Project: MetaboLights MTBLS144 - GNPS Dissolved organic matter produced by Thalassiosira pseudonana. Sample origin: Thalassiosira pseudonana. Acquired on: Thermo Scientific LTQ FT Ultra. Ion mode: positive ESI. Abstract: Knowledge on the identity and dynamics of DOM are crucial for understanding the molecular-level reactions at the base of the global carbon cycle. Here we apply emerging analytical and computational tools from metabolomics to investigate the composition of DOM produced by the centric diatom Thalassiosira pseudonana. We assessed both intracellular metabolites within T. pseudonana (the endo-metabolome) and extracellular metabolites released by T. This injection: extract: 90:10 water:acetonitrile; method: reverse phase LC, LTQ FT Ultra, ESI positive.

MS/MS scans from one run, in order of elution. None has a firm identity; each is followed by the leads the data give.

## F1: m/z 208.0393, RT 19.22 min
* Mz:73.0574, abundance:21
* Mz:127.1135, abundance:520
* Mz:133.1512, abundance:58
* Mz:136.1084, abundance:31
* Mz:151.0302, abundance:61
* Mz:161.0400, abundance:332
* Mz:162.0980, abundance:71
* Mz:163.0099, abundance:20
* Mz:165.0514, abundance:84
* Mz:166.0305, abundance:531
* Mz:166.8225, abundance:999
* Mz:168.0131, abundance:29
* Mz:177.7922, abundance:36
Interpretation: Reads as inorganic or metal-containing ion. A better scan would help confirm this. (p = 0.78)

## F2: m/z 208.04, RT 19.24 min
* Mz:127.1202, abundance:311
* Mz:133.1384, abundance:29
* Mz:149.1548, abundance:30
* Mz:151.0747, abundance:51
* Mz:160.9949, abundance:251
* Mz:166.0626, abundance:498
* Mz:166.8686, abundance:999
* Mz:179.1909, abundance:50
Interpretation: Reads as inorganic or metal-containing ion. A better scan would help confirm this. (p = 0.78)

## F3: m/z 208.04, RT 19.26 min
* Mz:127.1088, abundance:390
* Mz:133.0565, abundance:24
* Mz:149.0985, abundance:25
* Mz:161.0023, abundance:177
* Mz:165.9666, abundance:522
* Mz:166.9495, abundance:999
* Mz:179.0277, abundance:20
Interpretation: Reads as inorganic or metal-containing ion. (p = 0.80)

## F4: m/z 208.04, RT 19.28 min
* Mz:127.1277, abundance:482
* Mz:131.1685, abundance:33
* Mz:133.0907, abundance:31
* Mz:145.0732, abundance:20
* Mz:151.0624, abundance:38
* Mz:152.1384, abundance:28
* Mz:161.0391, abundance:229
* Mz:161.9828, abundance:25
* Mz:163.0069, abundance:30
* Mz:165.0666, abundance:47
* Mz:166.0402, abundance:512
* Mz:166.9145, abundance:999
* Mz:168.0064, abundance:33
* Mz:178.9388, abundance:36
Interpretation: Reads as inorganic or metal-containing ion. A better scan would help confirm this. (p = 0.74)

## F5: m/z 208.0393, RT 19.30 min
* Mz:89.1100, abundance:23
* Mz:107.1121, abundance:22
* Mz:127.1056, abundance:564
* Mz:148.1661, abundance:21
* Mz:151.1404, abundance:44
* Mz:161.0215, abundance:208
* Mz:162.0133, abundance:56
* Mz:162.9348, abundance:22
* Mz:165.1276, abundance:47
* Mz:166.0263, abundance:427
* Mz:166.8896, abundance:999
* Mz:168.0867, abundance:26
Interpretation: Reads as inorganic or metal-containing ion. A better scan would help confirm this. (p = 0.78)

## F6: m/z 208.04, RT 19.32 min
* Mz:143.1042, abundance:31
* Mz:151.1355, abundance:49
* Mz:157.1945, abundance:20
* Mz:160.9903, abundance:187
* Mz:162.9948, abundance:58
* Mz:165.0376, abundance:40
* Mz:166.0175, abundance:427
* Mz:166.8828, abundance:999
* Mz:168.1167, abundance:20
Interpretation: Reads as inorganic or metal-containing ion. A better scan would help confirm this. (p = 0.64)

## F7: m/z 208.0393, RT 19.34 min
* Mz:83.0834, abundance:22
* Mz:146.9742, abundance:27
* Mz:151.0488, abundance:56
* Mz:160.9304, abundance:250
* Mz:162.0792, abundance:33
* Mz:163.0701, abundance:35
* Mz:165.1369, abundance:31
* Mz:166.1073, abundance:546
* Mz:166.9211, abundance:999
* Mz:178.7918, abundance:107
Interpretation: Reads as inorganic or metal-containing ion. A better scan would help confirm this. (p = 0.78)

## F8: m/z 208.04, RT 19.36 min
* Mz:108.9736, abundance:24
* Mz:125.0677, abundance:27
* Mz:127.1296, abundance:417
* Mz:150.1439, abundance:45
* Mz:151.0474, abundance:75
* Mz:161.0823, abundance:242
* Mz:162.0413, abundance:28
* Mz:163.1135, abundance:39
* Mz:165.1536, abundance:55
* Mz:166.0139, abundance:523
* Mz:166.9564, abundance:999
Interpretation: Reads as inorganic or metal-containing ion. A better scan would help confirm this. (p = 0.76)

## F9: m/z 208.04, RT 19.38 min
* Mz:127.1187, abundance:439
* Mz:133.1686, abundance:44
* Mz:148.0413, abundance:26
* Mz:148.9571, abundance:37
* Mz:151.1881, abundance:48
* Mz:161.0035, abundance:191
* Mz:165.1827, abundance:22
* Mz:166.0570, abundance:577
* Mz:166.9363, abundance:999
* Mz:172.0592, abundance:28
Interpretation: Reads as inorganic or metal-containing ion. A better scan would help confirm this. (p = 0.71)

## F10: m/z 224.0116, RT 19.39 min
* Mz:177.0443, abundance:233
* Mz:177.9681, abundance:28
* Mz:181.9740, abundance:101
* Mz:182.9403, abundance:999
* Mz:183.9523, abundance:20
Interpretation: Reads as inorganic or metal-containing ion. A better scan would help confirm this. (p = 0.78)

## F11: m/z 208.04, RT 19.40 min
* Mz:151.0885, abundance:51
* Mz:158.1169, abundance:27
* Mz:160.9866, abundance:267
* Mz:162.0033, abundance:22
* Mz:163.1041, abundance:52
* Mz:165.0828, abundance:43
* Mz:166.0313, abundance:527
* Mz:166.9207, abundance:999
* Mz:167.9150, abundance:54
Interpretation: Reads as inorganic or metal-containing ion. A better scan would help confirm this. (p = 0.75)

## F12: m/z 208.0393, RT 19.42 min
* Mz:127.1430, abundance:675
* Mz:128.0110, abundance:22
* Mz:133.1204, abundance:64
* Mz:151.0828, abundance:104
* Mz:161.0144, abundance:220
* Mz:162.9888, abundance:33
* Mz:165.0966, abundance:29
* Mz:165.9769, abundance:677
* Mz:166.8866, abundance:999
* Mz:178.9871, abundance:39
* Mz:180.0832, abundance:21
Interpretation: Reads as inorganic or metal-containing ion. A better scan would help confirm this. (p = 0.63)

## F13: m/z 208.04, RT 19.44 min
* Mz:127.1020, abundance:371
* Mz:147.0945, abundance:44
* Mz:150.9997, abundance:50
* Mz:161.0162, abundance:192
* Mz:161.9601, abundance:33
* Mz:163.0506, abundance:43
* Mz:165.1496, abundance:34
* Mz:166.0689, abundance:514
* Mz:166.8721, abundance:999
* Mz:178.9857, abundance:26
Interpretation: Reads as inorganic or metal-containing ion. A better scan would help confirm this. (p = 0.78)

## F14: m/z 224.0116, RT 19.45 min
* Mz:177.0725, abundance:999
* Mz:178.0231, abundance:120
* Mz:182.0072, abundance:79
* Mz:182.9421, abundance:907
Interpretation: Reads as inorganic or metal-containing ion. A better scan would help confirm this. (p = 0.69)

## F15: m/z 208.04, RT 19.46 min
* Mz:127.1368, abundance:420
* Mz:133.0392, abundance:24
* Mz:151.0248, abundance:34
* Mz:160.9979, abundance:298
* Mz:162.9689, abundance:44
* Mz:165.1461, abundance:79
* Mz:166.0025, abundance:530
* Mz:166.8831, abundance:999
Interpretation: Reads as inorganic or metal-containing ion. A better scan would help confirm this. (p = 0.78)

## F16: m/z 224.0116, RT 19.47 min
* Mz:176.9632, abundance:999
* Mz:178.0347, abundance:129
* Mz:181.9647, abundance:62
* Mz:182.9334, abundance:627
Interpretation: Reads as inorganic or metal-containing ion. (p = 0.65)
